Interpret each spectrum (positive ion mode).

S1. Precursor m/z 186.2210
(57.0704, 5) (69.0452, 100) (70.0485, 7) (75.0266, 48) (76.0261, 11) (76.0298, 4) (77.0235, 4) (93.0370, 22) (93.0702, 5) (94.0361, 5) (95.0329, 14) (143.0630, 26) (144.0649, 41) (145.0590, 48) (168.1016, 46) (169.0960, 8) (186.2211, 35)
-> Ion formula C12H28N+; adduct and structure open. This scan alone may not settle the call. Much of the strong signal is not assigned to this ion. Eluted at 834 s.

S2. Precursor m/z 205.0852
(57.0704, 11)[C4H9+] (87.0444, 21)[C4H7O2+] (149.0228, 100)[C8H5O3+ loss of C4H8]
-> [M+H-H2O]+ of C12H14O4; best candidate, uncertain: Monobutyl phthalate, CCCCOC(=O)c1ccccc1C(=O)O. (p = 0.66). Eluted at 835 s.
Candidates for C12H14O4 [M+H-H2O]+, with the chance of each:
  0.66 Monobutyl phthalate, CCCCOC(=O)c1ccccc1C(=O)O
  0.34 other

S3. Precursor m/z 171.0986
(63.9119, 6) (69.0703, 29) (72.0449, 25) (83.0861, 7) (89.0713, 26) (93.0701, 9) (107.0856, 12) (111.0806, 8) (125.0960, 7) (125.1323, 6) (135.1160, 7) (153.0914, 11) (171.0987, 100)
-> Unknown. Eluted at 836 s.

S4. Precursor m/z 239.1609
(59.0497, 51)[C3H7O+] (89.0602, 9) (103.0755, 49)[C5H11O2+] (105.0336, 100)[C7H5O+] (148.8118, 9) (163.0749, 92)
-> Best ion formula, uncertain: C14H23O3+. This scan alone may not settle the call. (p = 0.60). Eluted at 837 s.

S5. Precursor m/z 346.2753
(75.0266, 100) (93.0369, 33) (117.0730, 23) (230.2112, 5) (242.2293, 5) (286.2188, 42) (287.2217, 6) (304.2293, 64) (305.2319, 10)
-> Formula candidates: C19H40NO2S+ 0.09. Mass differences fit C3H6 to 304.2293. Eluted at 837 s.

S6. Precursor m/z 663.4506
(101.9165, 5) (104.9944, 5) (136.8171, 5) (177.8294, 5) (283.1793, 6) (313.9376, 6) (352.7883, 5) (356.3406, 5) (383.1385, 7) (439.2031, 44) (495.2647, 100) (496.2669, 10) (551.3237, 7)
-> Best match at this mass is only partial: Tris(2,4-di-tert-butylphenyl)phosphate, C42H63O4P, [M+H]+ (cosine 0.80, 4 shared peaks). Eluted at 838 s.

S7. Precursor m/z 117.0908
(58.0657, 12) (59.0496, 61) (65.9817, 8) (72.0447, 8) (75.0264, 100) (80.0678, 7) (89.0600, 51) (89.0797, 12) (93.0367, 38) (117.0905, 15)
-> Ion formula C6H13O2+; adduct and structure open. This scan alone may not settle the call. Much of the strong signal is not assigned to this ion. Eluted at 838 s.

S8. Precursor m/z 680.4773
(335.1220, 4) (439.2037, 23)[C26H32O4P+] (495.2643, 100)[C30H40O4P+] (496.2668, 12) (551.3262, 29)[C34H48O4P+]
-> [M+NH4]+ of C42H63O4P; a weak lead is Tris(2,4-di-tert-butylphenyl)phosphate, CC(C)(C)c1ccc(OP(=O)(Oc2ccc(C(C)(C)C)cc2C(C)(C)C)Oc2ccc(C(C)(C)C)cc2C(C)(C)C)c(C(C)(C)C)c1 or something close to it. (p = 0.60). Eluted at 838 s.
Candidates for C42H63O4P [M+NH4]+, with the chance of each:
  0.34 Tris(2,4-di-tert-butylphenyl)phosphate, CC(C)(C)c1ccc(OP(=O)(Oc2ccc(C(C)(C)C)cc2C(C)(C)C)Oc2ccc(C(C)(C)C)cc2C(C)(C)C)c(C(C)(C)C)c1
  0.03 tris(3,5-ditert-butylphenyl) phosphate, CC(C)(C)c1cc(OP(=O)(Oc2cc(C(C)(C)C)cc(C(C)(C)C)c2)Oc2cc(C(C)(C)C)cc(C(C)(C)C)c2)cc(C(C)(C)C)c1
  0.63 other

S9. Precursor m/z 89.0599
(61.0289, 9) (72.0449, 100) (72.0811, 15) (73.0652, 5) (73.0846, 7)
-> Best ion formula, uncertain: C4H9O2+. Possibly formed in the source. Much of the strong signal is not assigned to this ion. Eluted at 840 s.

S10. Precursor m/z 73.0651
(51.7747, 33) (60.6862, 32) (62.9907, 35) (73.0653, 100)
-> Ion formula C4H9O+; adduct and structure open. This scan alone may not settle the call. Eluted at 842 s.

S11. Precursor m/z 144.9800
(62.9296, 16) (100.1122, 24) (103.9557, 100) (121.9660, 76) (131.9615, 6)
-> Likely inorganic or metal-containing ion. This scan alone may not settle the call. (p = 0.70). Eluted at 845 s.

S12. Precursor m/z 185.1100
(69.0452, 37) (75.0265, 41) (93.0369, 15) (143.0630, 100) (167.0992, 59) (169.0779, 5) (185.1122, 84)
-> Mass differences fit H2O to 167.0992, C3H6 to 143.0630. Low-mass fragments fit 69.0452 C3H5N2+. Eluted at 846 s.

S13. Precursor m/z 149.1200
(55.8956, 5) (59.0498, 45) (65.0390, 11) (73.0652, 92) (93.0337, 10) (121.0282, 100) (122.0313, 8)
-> Unknown. Eluted at 846 s.

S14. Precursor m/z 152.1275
(59.0497, 25)[C3H7O+ loss of C3H11NO2] (73.0652, 100)[C4H9O+ loss of C2H9NO2] (89.0599, 55)[C4H9O2+ loss of C2H9NO] (93.0703, 5) (111.0441, 5) (117.0910, 21)[C6H13O2+ loss of H2O + NH3] (135.1011, 39)[C6H15O3+ loss of NH3]
-> [M+NH4]+ of C6H14O3, probably 2-(2-Ethoxyethoxy)ethanol, CCOCCOCCO. (p = 0.81). Eluted at 848 s.
Candidates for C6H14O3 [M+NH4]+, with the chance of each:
  0.81 2-(2-Ethoxyethoxy)ethanol, CCOCCOCCO
  0.19 other

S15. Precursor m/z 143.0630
(55.0548, 9)[C4H7+ loss of C2H4N2S] (69.0453, 56)[C3H5N2+ loss of C3H6S] (69.0710, 4)[C5H9+ loss of CH2N2S] (70.0131, 10) (75.0266, 24)[C3H7S+ loss of C3H4N2] (79.0183, 33) (83.0858, 4)[C6H11+ loss of N2S] (88.0235, 20) (97.1016, 10) (113.9326, 6) (123.9499, 4) (125.0236, 9) (131.0065, 4) (143.0634, 100)[C6H11N2S+ (precursor)]
-> C6H11N2S+; most likely C6H10N2S as [M+H]+. No structure assigned. (p = 0.78). Eluted at 850 s.
Candidates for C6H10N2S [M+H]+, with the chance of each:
  0.14 3-imidazol-1-ylpropane-1-thiol, SCCCn1ccnc1
  0.04 1-imidazol-1-ylpropane-2-thiol, CC(S)Cn1ccnc1
  0.82 other

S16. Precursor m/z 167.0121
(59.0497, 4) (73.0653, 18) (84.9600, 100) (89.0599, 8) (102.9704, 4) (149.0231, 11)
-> Likely inorganic or metal-containing ion. (p = 0.80). Eluted at 851 s.

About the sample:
Listed for the study as a whole: Bacteria, Fungi
Instrument: Q Exactive Plus
Setting: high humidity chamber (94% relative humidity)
Material: building material coupon swab
Project: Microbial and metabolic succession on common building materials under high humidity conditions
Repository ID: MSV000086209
